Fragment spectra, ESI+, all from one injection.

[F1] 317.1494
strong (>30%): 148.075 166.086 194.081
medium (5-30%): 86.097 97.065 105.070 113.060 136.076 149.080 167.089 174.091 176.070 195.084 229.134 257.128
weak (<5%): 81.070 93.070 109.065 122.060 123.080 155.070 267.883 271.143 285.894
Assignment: Fragments with one fitting formula: 113.060 C6H9O2+, 105.070 C8H9+, 97.065 C6H9O+, 86.097 C5H12N+. RT = 11.3 min

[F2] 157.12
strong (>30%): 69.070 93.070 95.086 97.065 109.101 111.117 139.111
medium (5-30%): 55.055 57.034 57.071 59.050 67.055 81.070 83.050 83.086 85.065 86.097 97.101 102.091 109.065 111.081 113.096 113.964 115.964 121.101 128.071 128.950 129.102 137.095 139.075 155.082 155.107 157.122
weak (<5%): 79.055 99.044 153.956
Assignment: Fragments with one fitting formula: 113.096 C7H13O+, 111.081 C7H11O+, 102.091 C5H12NO+, 97.065 C6H9O+, 86.097 C5H12N+, 85.065 C5H9O+, 83.086 C6H11+, 83.050 C5H7O+, 81.070 C6H9+. Possible markers: 86.097 (leucine or isoleucine immonium). RT = 11.3 min

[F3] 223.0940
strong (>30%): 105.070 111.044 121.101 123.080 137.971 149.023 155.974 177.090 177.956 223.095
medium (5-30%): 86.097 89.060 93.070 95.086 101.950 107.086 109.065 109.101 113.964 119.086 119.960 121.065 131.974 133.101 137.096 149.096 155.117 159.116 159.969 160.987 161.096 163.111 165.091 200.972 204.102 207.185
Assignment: Fragments with one fitting formula: 121.101 C9H13+, 111.044 C6H7O2+, 109.101 C8H13+, 109.065 C7H9O+, 107.086 C8H11+, 95.086 C7H11+, 93.070 C7H9+, 89.060 C4H9O2+, 86.097 C5H12N+. Possible markers: 89.060 (polyethylene glycol unit), 86.097 (leucine or isoleucine immonium). RT = 11.3 min

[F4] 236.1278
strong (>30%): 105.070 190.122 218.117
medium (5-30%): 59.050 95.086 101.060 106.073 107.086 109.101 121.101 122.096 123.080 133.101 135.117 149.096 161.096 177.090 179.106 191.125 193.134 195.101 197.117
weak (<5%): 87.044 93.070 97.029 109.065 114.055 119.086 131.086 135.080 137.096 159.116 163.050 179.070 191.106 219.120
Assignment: Fragments with one fitting formula: 135.117 C10H15+, 133.101 C10H13+, 122.096 C8H12N+, 121.101 C9H13+, 109.101 C8H13+, 107.086 C8H11+, 105.070 C8H9+, 101.060 C5H9O2+, 95.086 C7H11+, 59.050 C3H7O+. RT = 11.4 min

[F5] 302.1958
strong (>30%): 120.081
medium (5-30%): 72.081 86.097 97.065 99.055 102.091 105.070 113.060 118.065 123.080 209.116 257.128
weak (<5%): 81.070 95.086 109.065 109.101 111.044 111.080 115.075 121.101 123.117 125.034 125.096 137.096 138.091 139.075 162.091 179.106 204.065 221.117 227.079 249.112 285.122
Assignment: Fragments with one fitting formula: 113.060 C6H9O2+, 105.070 C8H9+, 102.091 C5H12NO+, 99.055 C4H7N2O+, 97.065 C6H9O+, 86.097 C5H12N+, 72.081 C4H10N+. RT = 11.4 min

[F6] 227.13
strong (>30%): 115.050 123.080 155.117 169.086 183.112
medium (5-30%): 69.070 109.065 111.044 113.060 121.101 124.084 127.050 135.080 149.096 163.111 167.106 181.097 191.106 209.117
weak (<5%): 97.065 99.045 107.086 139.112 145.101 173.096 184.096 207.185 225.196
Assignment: Fragments with one fitting formula: 121.101 C9H13+, 69.070 C5H9+. RT = 11.4 min

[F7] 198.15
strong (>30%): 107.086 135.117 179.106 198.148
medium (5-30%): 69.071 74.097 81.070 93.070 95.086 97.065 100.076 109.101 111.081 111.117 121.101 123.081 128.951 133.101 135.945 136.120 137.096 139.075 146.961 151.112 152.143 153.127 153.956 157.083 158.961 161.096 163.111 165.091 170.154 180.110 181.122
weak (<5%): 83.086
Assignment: Fragments with one fitting formula: 152.143 C10H18N+, 135.117 C10H15+, 123.081 C8H11O+, 121.101 C9H13+, 111.117 C8H15+, 111.081 C7H11O+, 109.101 C8H13+, 107.086 C8H11+, 100.076 C5H10NO+, 97.065 C6H9O+, 95.086 C7H11+, 93.070 C7H9+, 81.070 C6H9+, 74.097 C4H12N+, 69.071 C5H9+. RT = 11.4 min

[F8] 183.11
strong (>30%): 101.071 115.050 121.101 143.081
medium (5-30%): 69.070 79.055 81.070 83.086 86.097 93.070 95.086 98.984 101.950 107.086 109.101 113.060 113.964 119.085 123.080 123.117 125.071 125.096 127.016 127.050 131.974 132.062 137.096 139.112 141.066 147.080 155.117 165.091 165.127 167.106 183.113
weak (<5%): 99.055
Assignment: Fragments with one fitting formula: 101.071 C4H9N2O+, 86.097 C5H12N+, 83.086 C6H11+, 69.070 C5H9+. RT = 11.4 min

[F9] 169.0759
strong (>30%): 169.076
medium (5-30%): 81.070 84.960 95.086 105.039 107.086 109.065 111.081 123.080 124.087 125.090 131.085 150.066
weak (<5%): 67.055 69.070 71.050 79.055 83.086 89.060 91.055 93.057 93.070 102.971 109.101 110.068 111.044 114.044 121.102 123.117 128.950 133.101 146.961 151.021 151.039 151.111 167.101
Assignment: Fragments with one fitting formula: 133.101 C10H13+, 93.070 C7H9+, 91.055 C7H7+, 89.060 C4H9O2+, 79.055 C6H7+, 67.055 C5H7+. RT = 11.4 min

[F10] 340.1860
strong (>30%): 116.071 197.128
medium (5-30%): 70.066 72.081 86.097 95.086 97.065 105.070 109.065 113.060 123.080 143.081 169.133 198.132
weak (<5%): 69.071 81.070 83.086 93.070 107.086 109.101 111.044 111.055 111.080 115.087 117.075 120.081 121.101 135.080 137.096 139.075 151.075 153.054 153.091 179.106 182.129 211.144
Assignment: Fragments with one fitting formula: 123.080 C8H11O+, 116.071 C5H10NO2+, 113.060 C6H9O2+, 109.065 C7H9O+, 105.070 C8H9+, 97.065 C6H9O+, 95.086 C7H11+, 86.097 C5H12N+, 72.081 C4H10N+, 70.066 C4H8N+. Possible markers: 70.066 (proline immonium). RT = 11.4 min

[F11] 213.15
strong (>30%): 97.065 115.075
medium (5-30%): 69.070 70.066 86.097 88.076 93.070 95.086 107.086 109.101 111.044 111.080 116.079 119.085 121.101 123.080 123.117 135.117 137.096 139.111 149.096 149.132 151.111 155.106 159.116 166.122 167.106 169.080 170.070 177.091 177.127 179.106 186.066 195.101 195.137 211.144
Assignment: Fragments with one fitting formula: 149.132 C11H17+, 135.117 C10H15+, 123.117 C9H15+, 121.101 C9H13+, 115.075 C6H11O2+, 111.044 C6H7O2+, 109.101 C8H13+, 107.086 C8H11+, 97.065 C6H9O+, 95.086 C7H11+, 93.070 C7H9+, 69.070 C5H9+. RT = 11.4 min

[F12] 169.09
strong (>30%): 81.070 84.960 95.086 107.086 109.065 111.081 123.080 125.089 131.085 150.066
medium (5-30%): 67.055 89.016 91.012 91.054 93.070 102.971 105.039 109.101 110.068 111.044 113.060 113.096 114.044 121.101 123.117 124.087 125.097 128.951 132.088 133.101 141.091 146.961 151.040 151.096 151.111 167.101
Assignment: Fragments with one fitting formula: 123.117 C9H15+. RT = 11.4 min

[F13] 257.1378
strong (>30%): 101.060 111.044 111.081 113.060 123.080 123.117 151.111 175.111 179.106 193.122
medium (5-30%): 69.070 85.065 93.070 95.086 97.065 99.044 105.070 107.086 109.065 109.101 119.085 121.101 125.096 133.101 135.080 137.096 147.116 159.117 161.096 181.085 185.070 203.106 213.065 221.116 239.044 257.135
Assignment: Fragments with one fitting formula: 133.101 C10H13+, 123.117 C9H15+, 121.101 C9H13+, 119.085 C9H11+, 113.060 C6H9O2+, 111.081 C7H11O+, 111.044 C6H7O2+, 109.101 C8H13+, 109.065 C7H9O+, 107.086 C8H11+, 105.070 C8H9+, 101.060 C5H9O2+, 99.044 C5H7O2+, 97.065 C6H9O+, 95.086 C7H11+, 93.070 C7H9+, 85.065 C5H9O+, 69.070 C5H9+. RT = 11.5 min

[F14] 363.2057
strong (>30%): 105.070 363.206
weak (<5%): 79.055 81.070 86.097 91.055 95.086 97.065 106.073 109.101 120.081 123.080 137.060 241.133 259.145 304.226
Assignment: Fragments with one fitting formula: 105.070 C8H9+, 86.097 C5H12N+. RT = 11.5 min

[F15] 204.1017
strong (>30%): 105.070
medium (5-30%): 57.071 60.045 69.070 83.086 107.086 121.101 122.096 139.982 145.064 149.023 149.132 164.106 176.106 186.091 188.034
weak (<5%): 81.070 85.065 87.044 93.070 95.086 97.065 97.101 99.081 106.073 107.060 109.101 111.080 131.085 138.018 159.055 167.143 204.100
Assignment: Fragments with one fitting formula: 122.096 C8H12N+, 121.101 C9H13+, 107.086 C8H11+, 105.070 C8H9+, 83.086 C6H11+, 69.070 C5H9+, 60.045 C2H6NO+, 57.071 C4H9+. RT = 11.5 min

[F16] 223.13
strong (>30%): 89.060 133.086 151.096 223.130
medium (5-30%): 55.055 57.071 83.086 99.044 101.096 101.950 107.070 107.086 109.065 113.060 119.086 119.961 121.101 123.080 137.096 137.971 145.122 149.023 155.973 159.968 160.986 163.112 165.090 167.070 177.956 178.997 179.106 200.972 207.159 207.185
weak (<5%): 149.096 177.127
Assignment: Fragments with one fitting formula: 113.060 C6H9O2+, 107.070 C4H11O3+, 101.096 C6H13O+, 99.044 C5H7O2+, 89.060 C4H9O2+, 83.086 C6H11+, 57.071 C4H9+, 55.055 C4H7+. Possible markers: 89.060 (polyethylene glycol unit). RT = 11.5 min

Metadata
Species: Nostoc punctiforme
MS platform: Q Exactive
Preparation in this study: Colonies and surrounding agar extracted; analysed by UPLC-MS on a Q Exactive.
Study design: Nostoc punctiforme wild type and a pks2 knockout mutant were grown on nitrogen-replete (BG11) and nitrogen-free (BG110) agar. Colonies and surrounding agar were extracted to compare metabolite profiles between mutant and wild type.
Medium: BG110 agar (no nitrogen)
Genotype: wild type
Strain: ATCC 29133 (PCC 73102)
Extract: colony and surrounding agar
Data set: Nostoc punctiforme ATCC 29133
Repository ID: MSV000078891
